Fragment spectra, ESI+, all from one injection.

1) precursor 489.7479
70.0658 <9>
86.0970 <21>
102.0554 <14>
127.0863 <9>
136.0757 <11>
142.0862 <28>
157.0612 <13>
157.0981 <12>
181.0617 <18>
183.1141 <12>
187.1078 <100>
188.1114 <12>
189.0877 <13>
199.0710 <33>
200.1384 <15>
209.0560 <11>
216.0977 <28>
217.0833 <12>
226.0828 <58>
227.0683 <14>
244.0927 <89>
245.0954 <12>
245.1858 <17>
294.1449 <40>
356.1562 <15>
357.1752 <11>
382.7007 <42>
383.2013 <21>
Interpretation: Fragments with one fitting formula: 157.0612 C6H9N2O3+, 142.0862 C7H12NO2+, 136.0757 C8H10NO+, 127.0863 C6H11N2O+, 102.0554 C4H8NO2+, 86.0970 C5H12N+. Often a marker: 86.0970 (leucine or isoleucine immonium); isomers are possible. No confident formula. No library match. Retention time: 216 s.

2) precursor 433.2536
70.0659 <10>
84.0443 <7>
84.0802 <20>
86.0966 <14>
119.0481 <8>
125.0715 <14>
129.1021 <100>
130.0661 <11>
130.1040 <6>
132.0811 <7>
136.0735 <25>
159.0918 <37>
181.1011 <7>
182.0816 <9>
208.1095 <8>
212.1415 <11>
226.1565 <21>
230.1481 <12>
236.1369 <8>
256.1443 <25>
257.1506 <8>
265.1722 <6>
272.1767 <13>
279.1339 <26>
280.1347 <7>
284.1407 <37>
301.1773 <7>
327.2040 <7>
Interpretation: Fragments with one fitting formula: 159.0918 C10H11N2+, 132.0811 C9H10N+, 129.1021 C6H13N2O+, 125.0715 C6H9N2O+, 86.0966 C5H12N+, 84.0443 C4H6NO+. Often a marker: 159.0918 (tryptophan immonium); isomers are possible. No confident formula. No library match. Retention time: 232 s.

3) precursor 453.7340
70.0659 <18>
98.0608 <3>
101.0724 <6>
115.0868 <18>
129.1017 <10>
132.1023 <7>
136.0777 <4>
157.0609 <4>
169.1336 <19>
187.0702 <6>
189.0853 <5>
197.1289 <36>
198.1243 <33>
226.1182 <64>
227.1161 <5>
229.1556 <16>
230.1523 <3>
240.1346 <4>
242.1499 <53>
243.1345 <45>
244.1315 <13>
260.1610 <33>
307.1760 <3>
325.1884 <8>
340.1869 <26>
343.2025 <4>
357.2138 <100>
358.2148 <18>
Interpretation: Fragments with one fitting formula: 169.1336 C9H17N2O+, 132.1023 C6H14NO2+, 115.0868 C5H11N2O+. No confident formula. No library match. Retention time: 207 s.

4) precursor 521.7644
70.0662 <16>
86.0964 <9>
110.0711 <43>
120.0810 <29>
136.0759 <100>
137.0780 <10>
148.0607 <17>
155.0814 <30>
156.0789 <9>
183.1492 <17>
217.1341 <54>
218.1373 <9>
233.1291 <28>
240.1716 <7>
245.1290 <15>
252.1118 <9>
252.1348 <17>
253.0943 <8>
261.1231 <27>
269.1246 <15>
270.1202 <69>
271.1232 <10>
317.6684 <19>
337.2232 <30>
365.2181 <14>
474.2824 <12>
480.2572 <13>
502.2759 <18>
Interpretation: Fragments with one fitting formula: 155.0814 C7H11N2O2+, 148.0607 C5H10NO4+, 136.0759 C8H10NO+, 120.0810 C8H10N+, 110.0711 C5H8N3+, 86.0964 C5H12N+. Often a marker: 136.0759 (tyrosine immonium), 120.0810 (phenylalanine immonium), 110.0711 (histidine immonium); isomers are possible. No confident formula. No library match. Retention time: 229 s.

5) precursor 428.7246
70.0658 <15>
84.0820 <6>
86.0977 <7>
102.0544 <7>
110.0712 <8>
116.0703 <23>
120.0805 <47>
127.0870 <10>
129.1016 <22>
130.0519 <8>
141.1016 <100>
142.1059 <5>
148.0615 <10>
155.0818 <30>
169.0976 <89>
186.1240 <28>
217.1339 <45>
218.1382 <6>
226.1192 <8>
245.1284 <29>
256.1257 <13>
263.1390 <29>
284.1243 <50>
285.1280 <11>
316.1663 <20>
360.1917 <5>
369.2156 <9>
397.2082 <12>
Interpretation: Fragments with one fitting formula: 169.0976 C8H13N2O2+, 155.0818 C7H11N2O2+, 148.0615 C6H6N5+, 127.0870 C6H11N2O+, 120.0805 C8H10N+, 116.0703 C5H10NO2+, 110.0712 C5H8N3+, 102.0544 C4H8NO2+. Often a marker: 120.0805 (phenylalanine immonium); isomers are possible. No confident formula. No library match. Retention time: 214 s.

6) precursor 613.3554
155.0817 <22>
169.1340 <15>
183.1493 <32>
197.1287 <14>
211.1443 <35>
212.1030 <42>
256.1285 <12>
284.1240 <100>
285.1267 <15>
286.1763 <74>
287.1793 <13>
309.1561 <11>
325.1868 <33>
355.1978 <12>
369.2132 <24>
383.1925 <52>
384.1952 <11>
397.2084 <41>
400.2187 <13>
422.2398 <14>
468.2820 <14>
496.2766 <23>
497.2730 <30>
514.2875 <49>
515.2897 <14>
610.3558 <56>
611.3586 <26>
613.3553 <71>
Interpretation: Fragments with one fitting formula: 169.1340 C9H17N2O+, 155.0817 C7H11N2O2+. No confident formula. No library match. Retention time: 216 s.

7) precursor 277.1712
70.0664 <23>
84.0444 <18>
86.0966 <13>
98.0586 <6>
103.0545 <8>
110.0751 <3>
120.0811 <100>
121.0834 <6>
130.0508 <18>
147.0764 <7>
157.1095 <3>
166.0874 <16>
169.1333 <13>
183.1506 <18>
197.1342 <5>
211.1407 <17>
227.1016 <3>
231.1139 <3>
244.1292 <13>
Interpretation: Fragments with one fitting formula: 120.0811 C8H10N+, 103.0545 C8H7+, 86.0966 C5H12N+, 84.0444 C4H6NO+. Often a marker: 120.0811 (phenylalanine immonium), 84.0444 (glutamate or glutamine fragment); isomers are possible. No confident formula. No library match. Retention time: 202 s.

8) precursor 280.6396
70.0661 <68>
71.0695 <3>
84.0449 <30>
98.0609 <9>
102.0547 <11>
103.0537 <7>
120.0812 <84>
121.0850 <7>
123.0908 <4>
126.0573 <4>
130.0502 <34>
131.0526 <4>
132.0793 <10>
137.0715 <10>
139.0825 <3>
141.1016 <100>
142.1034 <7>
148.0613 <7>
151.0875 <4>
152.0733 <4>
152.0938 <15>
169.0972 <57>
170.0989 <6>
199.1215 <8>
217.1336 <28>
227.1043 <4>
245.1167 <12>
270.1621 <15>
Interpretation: No confident formula. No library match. Retention time: 206 s.

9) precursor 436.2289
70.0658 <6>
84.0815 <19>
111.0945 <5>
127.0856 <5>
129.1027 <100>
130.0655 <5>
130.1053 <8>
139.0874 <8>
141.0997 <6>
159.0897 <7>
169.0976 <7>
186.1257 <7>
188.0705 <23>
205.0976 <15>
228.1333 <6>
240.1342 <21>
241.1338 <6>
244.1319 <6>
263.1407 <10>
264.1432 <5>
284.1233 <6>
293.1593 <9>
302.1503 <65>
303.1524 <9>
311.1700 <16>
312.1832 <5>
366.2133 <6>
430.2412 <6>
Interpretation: Fragments with one fitting formula: 169.0976 C8H13N2O2+, 130.0655 C9H8N+, 129.1027 C6H13N2O+. No confident formula. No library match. Retention time: 213 s.

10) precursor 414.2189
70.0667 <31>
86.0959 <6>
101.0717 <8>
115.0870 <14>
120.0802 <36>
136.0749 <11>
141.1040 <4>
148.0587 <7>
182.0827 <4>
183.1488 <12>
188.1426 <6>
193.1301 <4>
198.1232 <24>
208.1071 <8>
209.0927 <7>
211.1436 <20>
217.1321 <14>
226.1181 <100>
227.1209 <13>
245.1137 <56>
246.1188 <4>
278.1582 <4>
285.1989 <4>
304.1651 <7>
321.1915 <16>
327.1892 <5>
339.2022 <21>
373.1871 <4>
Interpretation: Fragments with one fitting formula: 120.0802 C8H10N+, 115.0870 C5H11N2O+, 86.0959 C5H12N+. Often a marker: 120.0802 (phenylalanine immonium); isomers are possible. No confident formula. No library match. Retention time: 237 s.

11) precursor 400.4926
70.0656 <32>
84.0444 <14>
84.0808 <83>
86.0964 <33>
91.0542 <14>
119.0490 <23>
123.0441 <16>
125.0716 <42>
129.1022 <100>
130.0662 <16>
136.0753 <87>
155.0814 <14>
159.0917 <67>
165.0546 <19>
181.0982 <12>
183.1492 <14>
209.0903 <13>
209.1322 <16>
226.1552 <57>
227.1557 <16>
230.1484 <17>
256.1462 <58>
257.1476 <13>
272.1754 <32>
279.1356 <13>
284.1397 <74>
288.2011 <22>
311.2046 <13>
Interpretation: Fragments with one fitting formula: 159.0917 C10H11N2+, 155.0814 C7H11N2O2+, 136.0753 C8H10NO+, 129.1022 C6H13N2O+, 123.0441 C7H7O2+, 91.0542 C7H7+, 86.0964 C5H12N+, 84.0808 C5H10N+, 84.0444 C4H6NO+, 70.0656 C4H8N+. Often a marker: 159.0917 (tryptophan immonium), 136.0753 (tyrosine immonium), 86.0964 (leucine or isoleucine immonium); isomers are possible. No confident formula. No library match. Retention time: 223 s.

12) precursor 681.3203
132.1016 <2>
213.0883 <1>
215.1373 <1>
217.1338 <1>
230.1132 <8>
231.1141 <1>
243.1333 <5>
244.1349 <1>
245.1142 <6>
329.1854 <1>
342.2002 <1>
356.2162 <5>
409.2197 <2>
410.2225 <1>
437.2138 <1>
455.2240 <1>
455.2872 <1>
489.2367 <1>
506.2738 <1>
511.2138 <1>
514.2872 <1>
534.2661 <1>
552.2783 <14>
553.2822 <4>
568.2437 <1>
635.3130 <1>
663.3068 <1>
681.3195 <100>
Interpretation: [M+Na]+ of C32H46N6O9; a weak lead is CC(NC(=O)C(N)C(C)C)C(=O)N1CCCC1C(=O)NC(Cc1ccccc1)C(=O)N1CCCC1C(=O)NC(CCC(=O)O)C(=O)O or something close to it. This ion alone may not settle the call. Estimated probability 0.60. Retention time: 223 s.
Annotated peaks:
681.3195 = C32H46N6NaO9+ precursor
552.2783 = C27H39N5NaO6+ loss of C5H7NO3
489.2367 = C27H34N2NaO5+ loss of C5H12N4O4
356.2162 = C15H31N3NaO5+
342.2002 = C14H29N3NaO5+
329.1854 = C19H25N2O3+
230.1132 = C9H16N3O4+
217.1338 = C13H17N2O+
215.1373 = C8H20N2NaO3+
132.1016 = C6H14NO2+

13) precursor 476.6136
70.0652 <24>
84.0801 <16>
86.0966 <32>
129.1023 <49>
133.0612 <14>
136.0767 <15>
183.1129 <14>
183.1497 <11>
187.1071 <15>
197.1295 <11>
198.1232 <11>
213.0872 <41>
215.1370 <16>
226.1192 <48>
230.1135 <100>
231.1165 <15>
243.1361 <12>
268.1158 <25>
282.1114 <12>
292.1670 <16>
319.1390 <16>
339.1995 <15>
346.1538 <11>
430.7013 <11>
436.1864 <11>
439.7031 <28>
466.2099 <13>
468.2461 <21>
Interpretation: Fragments with one fitting formula: 129.1023 C6H13N2O+, 86.0966 C5H12N+, 70.0652 C4H8N+. Often a marker: 86.0966 (leucine or isoleucine immonium), 70.0652 (proline immonium); isomers are possible. No confident formula. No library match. Retention time: 234 s.

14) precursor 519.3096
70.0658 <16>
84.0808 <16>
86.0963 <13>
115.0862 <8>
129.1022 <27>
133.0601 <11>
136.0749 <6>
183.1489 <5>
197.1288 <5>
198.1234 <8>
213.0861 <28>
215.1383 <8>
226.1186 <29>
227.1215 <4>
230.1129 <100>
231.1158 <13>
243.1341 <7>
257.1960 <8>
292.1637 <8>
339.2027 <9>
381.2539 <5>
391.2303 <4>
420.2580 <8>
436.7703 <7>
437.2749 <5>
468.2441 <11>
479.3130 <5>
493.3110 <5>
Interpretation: Fragments with one fitting formula: 129.1022 C6H13N2O+, 115.0862 C5H11N2O+, 86.0963 C5H12N+, 84.0808 C5H10N+. Often a marker: 84.0808 (lysine or pipecolate immonium); isomers are possible. No confident formula. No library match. Retention time: 223 s.

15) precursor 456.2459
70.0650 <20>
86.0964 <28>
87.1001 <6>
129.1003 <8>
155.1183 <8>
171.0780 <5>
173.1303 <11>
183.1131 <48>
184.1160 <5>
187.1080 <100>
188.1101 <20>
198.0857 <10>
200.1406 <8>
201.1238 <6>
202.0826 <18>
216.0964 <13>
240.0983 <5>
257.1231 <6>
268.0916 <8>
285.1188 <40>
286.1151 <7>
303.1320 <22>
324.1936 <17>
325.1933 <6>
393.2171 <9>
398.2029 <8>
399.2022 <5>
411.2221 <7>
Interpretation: Ion formula probably C20H34N5O7+. Estimated probability 0.59. Retention time: 234 s.
Annotated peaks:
398.2029 = C17H28N5O6+ loss of C3H6O
303.1320 = C13H21NO7+•
286.1151 = C10H16N5O5+ loss of C10H18O2
285.1188 = C11H17N4O5+ loss of C9H17NO2
240.0983 = C10H14N3O4+
202.0826 = C7H12N3O4+
201.1238 = C9H17N2O3+
187.1080 = C8H15N2O3+
183.1131 = C9H15N2O2+
155.1183 = C8H15N2O+
86.0964 = C5H12N+
70.0650 = C4H8N+

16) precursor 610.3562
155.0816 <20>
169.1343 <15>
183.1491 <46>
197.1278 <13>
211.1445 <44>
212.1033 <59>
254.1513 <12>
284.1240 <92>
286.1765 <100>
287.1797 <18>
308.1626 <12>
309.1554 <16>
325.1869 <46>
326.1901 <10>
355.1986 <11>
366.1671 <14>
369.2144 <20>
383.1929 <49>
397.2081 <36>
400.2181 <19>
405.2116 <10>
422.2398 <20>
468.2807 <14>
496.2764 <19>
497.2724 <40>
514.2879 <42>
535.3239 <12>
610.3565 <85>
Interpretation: Likely formula C28H47N7O8 ([M+H]+, ion C28H48N7O8+). Estimated probability 0.86. Retention time: 217 s.
Annotated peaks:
610.3565 = C28H48N7O8+ precursor
535.3239 = C26H43N6O6+ loss of C2H5NO2
514.2879 = C23H40N5O8+ loss of C5H8N2
497.2724 = C22H37N6O7+ loss of C6H11NO
496.2764 = C23H38N5O7+ loss of C5H10N2O
468.2807 = C22H38N5O6+ loss of C6H10N2O2
422.2398 = C20H32N5O5+ loss of C8H16N2O3
400.2181 = C17H30N5O6+
397.2081 = C18H29N4O6+
383.1929 = C17H27N4O6+
355.1986 = C16H27N4O5+
308.1626 = C16H18N7+
284.1240 = C12H18N3O5+
254.1513 = C14H22O4+•
212.1033 = C9H14N3O3+
211.1445 = C11H19N2O2+
197.1278 = C10H17N2O2+
183.1491 = C10H19N2O+
169.1343 = C9H17N2O+
155.0816 = C7H11N2O2+

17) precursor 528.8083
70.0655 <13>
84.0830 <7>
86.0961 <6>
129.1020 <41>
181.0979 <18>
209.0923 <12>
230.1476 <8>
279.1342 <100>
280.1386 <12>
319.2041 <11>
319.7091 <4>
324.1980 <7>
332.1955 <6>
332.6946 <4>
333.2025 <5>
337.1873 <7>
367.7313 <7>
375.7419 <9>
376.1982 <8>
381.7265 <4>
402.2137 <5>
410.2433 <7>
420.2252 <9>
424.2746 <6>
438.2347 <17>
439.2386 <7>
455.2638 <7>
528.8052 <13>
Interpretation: Fragments with one fitting formula: 129.1020 C6H13N2O+, 86.0961 C5H12N+, 70.0655 C4H8N+. No confident formula. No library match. Retention time: 218 s.

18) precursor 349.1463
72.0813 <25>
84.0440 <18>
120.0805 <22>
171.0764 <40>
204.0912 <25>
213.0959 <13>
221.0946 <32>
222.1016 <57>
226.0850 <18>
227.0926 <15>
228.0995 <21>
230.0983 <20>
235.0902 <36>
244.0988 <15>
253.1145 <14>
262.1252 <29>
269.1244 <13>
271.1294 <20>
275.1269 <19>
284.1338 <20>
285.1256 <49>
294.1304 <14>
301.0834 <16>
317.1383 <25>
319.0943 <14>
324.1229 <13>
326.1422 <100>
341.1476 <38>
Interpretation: Fragments with one fitting formula: 171.0764 C7H11N2O3+, 120.0805 C8H10N+, 84.0440 C4H6NO+, 72.0813 C4H10N+. Often a marker: 120.0805 (phenylalanine immonium), 84.0440 (glutamate or glutamine fragment); isomers are possible. No confident formula. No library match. Retention time: 222 s.

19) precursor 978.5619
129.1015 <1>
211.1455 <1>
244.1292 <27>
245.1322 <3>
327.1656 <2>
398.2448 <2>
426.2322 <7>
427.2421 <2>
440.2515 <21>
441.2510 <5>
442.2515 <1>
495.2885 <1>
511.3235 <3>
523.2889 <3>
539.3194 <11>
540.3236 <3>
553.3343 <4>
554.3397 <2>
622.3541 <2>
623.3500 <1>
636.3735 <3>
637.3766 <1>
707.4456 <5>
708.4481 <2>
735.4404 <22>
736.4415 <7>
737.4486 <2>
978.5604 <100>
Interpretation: Ion formula probably C45H76N11O13+. Estimated probability 0.55. Retention time: 227 s.
Annotated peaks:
978.5604 = C45H76N11O13+ precursor
398.2448 = C23H32N3O3+
244.1292 = C10H18N3O4+
129.1015 = C6H13N2O+

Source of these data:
Source given for the study: food fermentation metagenome
Instrument: maXis
Preparation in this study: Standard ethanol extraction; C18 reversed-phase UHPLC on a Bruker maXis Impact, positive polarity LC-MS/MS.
This injection: extract: ethanol; food category: Cheese_cow_hard; method: C18 RP-UHPLC, positive, maXis Impact; material: cheddar cheese
Study: GFOP - Food - Plate7 cheese
Keywords: Global FoodOmics Food cheese untargeted
MassIVE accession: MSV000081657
